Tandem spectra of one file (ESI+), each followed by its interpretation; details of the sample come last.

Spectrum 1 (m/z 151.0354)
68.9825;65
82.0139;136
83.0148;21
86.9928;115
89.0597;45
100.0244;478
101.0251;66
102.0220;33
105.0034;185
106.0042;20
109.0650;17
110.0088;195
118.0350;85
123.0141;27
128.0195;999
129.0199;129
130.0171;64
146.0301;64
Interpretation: Likely magnesium adduct ion: MgC5H7N2O2+. (p = 0.79). Retention time: 237 s.

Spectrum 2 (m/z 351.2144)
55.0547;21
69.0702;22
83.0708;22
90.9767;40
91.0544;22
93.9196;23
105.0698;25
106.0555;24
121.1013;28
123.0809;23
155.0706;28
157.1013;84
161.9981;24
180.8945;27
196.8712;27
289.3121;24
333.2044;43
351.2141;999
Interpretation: Ion C18H32NaO5+, likely [M+Na]+ of C18H32O5; structure open. Another ion of the same compound would help confirm this. (p = 0.71). Retention time: 238 s.
Peak assignments: m/z 351.2141 precursor; m/z 333.2044 C18H30NaO4+ (H2O lost); m/z 157.1013 C12H13+; m/z 155.0706 C8H11O3+; m/z 123.0809 C8H11O+; m/z 121.1013 C9H13+; m/z 105.0698 C8H9+; m/z 91.0544 C7H7+; m/z 69.0702 C5H9+; m/z 55.0547 C4H7+

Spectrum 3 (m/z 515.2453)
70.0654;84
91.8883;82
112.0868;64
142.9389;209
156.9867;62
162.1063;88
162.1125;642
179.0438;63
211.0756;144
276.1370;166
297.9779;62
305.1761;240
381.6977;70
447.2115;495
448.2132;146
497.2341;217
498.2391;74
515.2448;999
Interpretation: Tentative composition C30H32FN4O3+. (p = 0.66). Retention time: 239 s.
Peak assignments: m/z 515.2448 precursor; m/z 497.2341 C30H30FN4O2+ (H2O lost); m/z 305.1761 C19H21N4+; m/z 276.1370 C17H16N4+•; m/z 211.0756 C14H11O2+; m/z 162.1125 C7H16NO3+; m/z 112.0868 C5H10N3+; m/z 70.0654 C4H8N+

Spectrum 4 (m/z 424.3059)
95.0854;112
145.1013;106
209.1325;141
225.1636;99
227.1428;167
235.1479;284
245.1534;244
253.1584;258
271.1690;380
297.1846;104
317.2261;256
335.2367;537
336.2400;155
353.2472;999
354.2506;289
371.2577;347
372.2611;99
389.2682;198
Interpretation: Tentatively 7-Ketodeoxycholic acid, CC(CCC(=O)O)C1CCC2C3C(=O)CC4CC(O)CCC4(C)C3CC(O)C12C (C24H38O5, [M+NH4]+). Class: Steroids and steroid derivatives. (p = 0.67). Retention time: 240 s.
Candidates for C24H38O5 [M+NH4]+, with the chance of each: 7-Ketodeoxycholic acid, CC(CCC(=O)O)C1CCC2C3C(=O)CC4CC(O)CCC4(C)C3CC(O)C12C (0.67); not listed (0.33)
Peak assignments: m/z 389.2682 C24H37O4+ (H2O + NH3 lost); m/z 371.2577 C24H35O3+ (2 H2O + NH3 lost); m/z 353.2472 C24H33O2+ (H9NO3 lost); m/z 335.2367 C24H31O+ (H11NO4 lost); m/z 227.1428 C16H19O+; m/z 225.1636 C17H21+; m/z 209.1325 C16H17+; m/z 145.1013 C11H13+; m/z 95.0854 C7H11+

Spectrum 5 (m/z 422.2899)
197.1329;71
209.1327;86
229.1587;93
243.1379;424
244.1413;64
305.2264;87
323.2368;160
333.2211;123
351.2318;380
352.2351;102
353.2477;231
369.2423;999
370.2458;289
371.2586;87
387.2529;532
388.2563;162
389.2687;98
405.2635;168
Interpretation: [M+NH4]+ of C24H36O5; a weak lead is 3a-7,12-diketo-cholanic-acid, CC(CCC(=O)O)C1CCC2C3C(=O)CC4CC(O)CCC4(C)C3CC(=O)C12C or something close to it. Class: Steroids and steroid derivatives. (p = 0.68). Retention time: 245 s.
Candidates for C24H36O5 [M+NH4]+, with the chance of each: 3a-7,12-diketo-cholanic-acid, CC(CCC(=O)O)C1CCC2C3C(=O)CC4CC(O)CCC4(C)C3CC(=O)C12C (0.45); not listed (0.55)
Peak assignments: m/z 405.2635 C24H37O5+ (NH3 lost); m/z 387.2529 C24H35O4+ (H2O + NH3 lost); m/z 369.2423 C24H33O3+ (2 H2O + NH3 lost); m/z 351.2318 C24H31O2+ (H9NO3 lost); m/z 333.2211 C24H29O+ (H11NO4 lost); m/z 323.2368 C23H31O+ (CH9NO4 lost); m/z 305.2264 C23H29+; m/z 229.1587 C16H21O+; m/z 209.1327 C16H17+; m/z 197.1329 C15H17+

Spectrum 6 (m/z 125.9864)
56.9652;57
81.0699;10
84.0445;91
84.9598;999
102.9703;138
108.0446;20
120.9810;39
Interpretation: Likely calcium adduct ion: CaC3H4NO2+. (p = 0.65). Retention time: 247 s.

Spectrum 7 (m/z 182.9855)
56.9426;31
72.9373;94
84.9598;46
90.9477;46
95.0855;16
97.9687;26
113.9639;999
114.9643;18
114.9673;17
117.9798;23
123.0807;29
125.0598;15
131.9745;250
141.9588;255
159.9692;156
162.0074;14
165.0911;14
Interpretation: Reads as inorganic or metal-containing ion. (p = 0.80). Retention time: 252 s.

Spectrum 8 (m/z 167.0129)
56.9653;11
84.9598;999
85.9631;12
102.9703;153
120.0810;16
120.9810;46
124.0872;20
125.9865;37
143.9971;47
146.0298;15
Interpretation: Reads as inorganic or metal-containing ion. (p = 0.80). Retention time: 253 s.

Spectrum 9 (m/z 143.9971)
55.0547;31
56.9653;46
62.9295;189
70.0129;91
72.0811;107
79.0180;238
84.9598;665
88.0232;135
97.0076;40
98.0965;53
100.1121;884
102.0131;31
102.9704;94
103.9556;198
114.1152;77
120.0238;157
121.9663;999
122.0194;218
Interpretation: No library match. No formula scored well. Low-mass fragments fit 79.0180 C5H3O+. Retention time: 254 s.

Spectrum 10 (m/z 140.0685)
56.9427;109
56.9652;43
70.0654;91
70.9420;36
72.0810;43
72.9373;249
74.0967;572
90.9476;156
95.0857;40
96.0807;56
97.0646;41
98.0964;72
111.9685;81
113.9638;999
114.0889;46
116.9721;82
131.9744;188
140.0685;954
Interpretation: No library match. No formula scored well. Low-mass fragments fit 70.0654 C4H8N+. Retention time: 255 s.

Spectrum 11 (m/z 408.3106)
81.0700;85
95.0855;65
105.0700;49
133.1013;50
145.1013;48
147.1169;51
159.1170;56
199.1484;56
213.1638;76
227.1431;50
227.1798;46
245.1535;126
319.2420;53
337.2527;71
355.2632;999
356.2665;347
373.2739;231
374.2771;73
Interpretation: [M+NH4]+ of C24H38O4; a weak lead is 7alpha-hydroxy-3-oxo-5beta-cholan-24-oate, CC(CCC(=O)O)C1CCC2C3C(O)CC4CC(=O)CCC4(C)C3CCC12C or something close to it. Class: Steroids and steroid derivatives. (p = 0.67). Retention time: 258 s.
Candidates for C24H38O4 [M+NH4]+, with the chance of each: Apocholic acid, CC(CCC(=O)O)C1CCC2=C3CCC4CC(O)CCC4(C)C3CC(O)C21C (0.30); 7alpha-hydroxy-3-oxo-5beta-cholan-24-oate, CC(CCC(=O)O)C1CCC2C3C(O)CC4CC(=O)CCC4(C)C3CCC12C (0.12); not listed (0.58)
Peak assignments: m/z 373.2739 C24H37O3+ (H2O + NH3 lost); m/z 355.2632 C24H35O2+ (2 H2O + NH3 lost); m/z 337.2527 C24H33O+ (H9NO3 lost); m/z 319.2420 C24H31+ (H11NO4 lost); m/z 213.1638 C16H21+; m/z 199.1484 C15H19+; m/z 159.1170 C12H15+; m/z 147.1169 C11H15+; m/z 145.1013 C11H13+; m/z 133.1013 C10H13+; m/z 105.0700 C8H9+; m/z 95.0855 C7H11+; m/z 81.0700 C6H9+

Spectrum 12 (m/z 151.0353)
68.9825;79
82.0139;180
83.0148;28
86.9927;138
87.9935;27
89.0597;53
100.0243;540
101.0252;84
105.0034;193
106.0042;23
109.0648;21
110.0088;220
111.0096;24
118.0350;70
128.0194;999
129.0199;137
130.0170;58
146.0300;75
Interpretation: Likely magnesium adduct ion: MgC5H7N2O2+. (p = 0.79). Retention time: 259 s.

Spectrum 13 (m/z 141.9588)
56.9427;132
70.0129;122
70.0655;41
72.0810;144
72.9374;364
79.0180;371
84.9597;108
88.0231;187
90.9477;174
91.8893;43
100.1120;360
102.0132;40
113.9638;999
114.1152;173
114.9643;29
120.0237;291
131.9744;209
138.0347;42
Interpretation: Likely iron adduct ion: FeC3H4NO2+. (p = 0.97). Retention time: 263 s.

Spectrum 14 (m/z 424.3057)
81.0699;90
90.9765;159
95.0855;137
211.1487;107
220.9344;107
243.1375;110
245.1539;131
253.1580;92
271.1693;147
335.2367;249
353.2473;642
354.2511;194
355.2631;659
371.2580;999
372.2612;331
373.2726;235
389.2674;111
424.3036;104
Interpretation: [M+NH4]+ of C24H38O5; a weak lead is 3-alpha-7-beta-12-keto, CC(CCC(=O)O)C1CCC2C3C(O)CC4CC(O)CCC4(C)C3CC(=O)C12C or something close to it. Retention time: 266 s.

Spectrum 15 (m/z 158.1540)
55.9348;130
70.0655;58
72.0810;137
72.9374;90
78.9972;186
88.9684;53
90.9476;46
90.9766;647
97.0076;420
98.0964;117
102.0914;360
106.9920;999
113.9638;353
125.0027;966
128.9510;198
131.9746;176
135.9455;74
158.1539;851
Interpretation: Tentative composition C9H20NO+. Some main peaks are unassigned, so the spectrum may be mixed. Retention time: 269 s.

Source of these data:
Species: Homo sapiens
Instrument: Q Exactive
Sample: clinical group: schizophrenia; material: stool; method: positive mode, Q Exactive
Dataset: Schizophrenia and aging study
Tags: Metabolomics, Stool, LC/MS
Accession: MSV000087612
